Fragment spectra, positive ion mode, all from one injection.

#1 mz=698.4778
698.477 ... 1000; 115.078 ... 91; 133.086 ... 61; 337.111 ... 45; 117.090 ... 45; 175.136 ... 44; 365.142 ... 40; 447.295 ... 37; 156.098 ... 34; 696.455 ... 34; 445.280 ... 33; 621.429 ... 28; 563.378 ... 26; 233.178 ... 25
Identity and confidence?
Ion C38H69NO8P+, likely [M+H]+ of C38H68NO8P; structure open. A better scan would help confirm this. Confidence 0.76. It comes off at 548 s.
Peak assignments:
115.078 C6H11O2+
117.090 C6H13O2+
563.378 C29H56O8P+ (C9H13N lost)
621.429 C36H62O6P+ (C2H7NO2 lost)
698.477 C38H69NO8P+ (precursor)

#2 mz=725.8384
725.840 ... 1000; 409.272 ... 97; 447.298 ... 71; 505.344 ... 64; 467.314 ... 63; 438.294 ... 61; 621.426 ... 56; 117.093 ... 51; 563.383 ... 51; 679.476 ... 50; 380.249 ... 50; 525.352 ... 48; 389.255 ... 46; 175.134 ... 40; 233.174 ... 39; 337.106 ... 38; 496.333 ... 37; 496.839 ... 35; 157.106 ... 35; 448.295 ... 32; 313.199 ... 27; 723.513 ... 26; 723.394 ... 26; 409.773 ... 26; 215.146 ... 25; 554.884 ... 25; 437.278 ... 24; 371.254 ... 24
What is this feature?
By mass alone: 117.093 C6H13O2+. Formula: undetermined. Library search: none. It comes off at 545 s.

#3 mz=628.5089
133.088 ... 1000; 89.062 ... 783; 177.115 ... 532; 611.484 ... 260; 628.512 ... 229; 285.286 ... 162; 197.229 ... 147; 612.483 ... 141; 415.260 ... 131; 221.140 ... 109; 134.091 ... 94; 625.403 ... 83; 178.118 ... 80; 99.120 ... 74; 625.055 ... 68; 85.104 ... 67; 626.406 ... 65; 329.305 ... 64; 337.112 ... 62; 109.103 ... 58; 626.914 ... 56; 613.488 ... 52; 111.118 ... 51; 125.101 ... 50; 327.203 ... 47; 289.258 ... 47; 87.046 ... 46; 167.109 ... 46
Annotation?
Ion C32H70NO10+, likely [M+NH4]+ of C32H66O10; structure open. A better scan would help confirm this. Confidence 0.72. It comes off at 482 s.
Possible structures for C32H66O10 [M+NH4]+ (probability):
CCCCCCCCCCCCCCOCCOCCOCCOCCOCCOCCOCCOCCOCCO (0.35)
CCCCCCCCOCCOCCOCCOCCOCCOCCOCCOCCOCCOCCCCCC (0.04)
CCCCCCCOCCOCCOCCOCCOCCOCCOCCOCCOCCOCCCCCCC (0.04)
not listed (0.57)
Peak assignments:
87.046 C4H7O2+
89.062 C4H9O2+
109.103 C8H13+
111.118 C8H15+
133.088 C6H13O3+
167.109 C10H15O2+
177.115 C8H17O4+
197.229 C14H29+
221.140 C10H21O5+
327.203 C14H31O8+
329.305 C20H41O3+
415.260 C18H39O10+

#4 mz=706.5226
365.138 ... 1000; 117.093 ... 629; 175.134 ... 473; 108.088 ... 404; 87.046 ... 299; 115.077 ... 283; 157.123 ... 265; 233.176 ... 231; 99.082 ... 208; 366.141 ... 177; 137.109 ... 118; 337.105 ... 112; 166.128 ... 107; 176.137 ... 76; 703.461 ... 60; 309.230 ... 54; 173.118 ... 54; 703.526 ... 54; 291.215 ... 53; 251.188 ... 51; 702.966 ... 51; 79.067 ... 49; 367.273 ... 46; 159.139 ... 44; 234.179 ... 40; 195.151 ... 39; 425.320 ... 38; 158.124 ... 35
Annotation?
By mass alone: 137.109 C8H13N2+, 87.046 C4H7O2+. Formula: undetermined. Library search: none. It comes off at 553 s.

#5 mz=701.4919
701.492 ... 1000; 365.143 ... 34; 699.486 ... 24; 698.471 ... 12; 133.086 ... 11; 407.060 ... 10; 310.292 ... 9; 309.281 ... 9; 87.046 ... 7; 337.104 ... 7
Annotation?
Best ion formula, uncertain: C36H70NaO11+. A better scan would help confirm this. It comes off at 509 s.

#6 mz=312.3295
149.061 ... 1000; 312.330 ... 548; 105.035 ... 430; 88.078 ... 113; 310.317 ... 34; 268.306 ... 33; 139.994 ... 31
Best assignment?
Ion formula C20H42NO+; adduct and structure open. A better scan would help confirm this. Some main peaks are unassigned, so the spectrum may be mixed. It comes off at 534 s.

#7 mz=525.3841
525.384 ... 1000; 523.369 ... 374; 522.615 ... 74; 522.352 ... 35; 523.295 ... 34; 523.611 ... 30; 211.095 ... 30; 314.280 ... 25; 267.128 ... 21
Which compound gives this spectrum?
Best ion formula, uncertain: C28H54NaO7+. A better scan would help confirm this. It comes off at 514 s.

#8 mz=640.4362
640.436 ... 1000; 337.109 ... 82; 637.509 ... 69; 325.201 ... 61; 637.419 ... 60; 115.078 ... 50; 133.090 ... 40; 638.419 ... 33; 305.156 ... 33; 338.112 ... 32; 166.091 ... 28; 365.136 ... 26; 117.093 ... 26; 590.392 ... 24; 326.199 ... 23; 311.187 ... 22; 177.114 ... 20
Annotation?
By mass alone: 117.093 C6H13O2+, 115.078 C6H11O2+. Formula: undetermined. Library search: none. It comes off at 524 s.

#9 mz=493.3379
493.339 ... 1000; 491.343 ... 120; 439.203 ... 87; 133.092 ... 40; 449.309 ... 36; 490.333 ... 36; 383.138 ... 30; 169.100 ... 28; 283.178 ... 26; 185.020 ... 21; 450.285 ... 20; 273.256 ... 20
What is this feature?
Best ion formula, uncertain: C29H46N2NaO3+. This ion alone may not settle the call. It comes off at 483 s.

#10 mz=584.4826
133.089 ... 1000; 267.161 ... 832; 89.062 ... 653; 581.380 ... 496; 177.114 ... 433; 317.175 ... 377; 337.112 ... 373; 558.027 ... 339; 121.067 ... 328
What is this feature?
Best ion formula, uncertain: C30H66NO9+. A better scan would help confirm this. Confidence 0.66. It comes off at 487 s.
Peak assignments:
89.062 C4H9O2+
121.067 C8H9O+
177.114 C8H17O4+
267.161 C15H23O4+

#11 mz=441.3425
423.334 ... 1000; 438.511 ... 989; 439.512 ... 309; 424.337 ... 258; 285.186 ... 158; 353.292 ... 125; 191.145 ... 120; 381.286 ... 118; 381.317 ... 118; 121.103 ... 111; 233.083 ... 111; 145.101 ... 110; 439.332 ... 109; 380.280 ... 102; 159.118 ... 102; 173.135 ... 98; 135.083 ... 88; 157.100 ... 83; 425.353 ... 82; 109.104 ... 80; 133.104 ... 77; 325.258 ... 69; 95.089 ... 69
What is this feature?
Ion formula C29H45O3+; adduct and structure open. A better scan would help confirm this. It comes off at 496 s.

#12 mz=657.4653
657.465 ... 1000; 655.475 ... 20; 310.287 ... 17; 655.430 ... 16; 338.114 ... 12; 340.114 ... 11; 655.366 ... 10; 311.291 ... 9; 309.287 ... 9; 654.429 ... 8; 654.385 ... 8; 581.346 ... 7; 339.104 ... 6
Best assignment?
Best ion formula, uncertain: C34H66NaO10+. A better scan would help confirm this. It comes off at 510 s.

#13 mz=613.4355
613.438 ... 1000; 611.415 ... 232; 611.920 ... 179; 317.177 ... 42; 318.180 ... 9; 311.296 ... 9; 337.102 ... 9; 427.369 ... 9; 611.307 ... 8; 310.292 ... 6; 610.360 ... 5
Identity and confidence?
Best ion formula, uncertain: C32H62NaO9+. This ion alone may not settle the call. It comes off at 511 s.

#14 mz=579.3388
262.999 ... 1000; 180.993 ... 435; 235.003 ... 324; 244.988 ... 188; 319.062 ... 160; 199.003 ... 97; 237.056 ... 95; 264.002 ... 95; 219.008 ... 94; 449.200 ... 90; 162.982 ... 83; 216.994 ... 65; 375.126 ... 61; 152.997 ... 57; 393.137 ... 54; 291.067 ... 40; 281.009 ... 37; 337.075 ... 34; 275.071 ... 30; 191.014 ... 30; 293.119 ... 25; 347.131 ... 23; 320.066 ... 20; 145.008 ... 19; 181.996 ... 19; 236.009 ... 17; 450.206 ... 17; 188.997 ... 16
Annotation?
Best ion formula, uncertain: C28H52O10P+. A better scan would help confirm this. It comes off at 493 s.

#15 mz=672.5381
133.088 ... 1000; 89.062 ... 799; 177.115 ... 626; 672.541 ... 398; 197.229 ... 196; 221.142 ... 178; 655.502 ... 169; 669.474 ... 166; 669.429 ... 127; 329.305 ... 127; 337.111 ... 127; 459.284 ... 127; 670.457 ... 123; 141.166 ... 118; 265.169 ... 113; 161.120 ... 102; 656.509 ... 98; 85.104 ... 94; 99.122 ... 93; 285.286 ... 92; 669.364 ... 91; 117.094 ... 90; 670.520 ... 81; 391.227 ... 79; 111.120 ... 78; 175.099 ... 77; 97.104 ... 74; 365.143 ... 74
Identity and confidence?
Best ion formula, uncertain: C38H74NO8+. A better scan would help confirm this. Confidence 0.73. It comes off at 481 s.
Peak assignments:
141.166 C10H21+
197.229 C14H29+
329.305 C20H41O3+
656.509 C37H70NO8+ (CH4 lost)
672.541 C38H74NO8+ (precursor)

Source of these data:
Organism or sample type: Homo sapiens
Mass spectrometer: maXis
Preparation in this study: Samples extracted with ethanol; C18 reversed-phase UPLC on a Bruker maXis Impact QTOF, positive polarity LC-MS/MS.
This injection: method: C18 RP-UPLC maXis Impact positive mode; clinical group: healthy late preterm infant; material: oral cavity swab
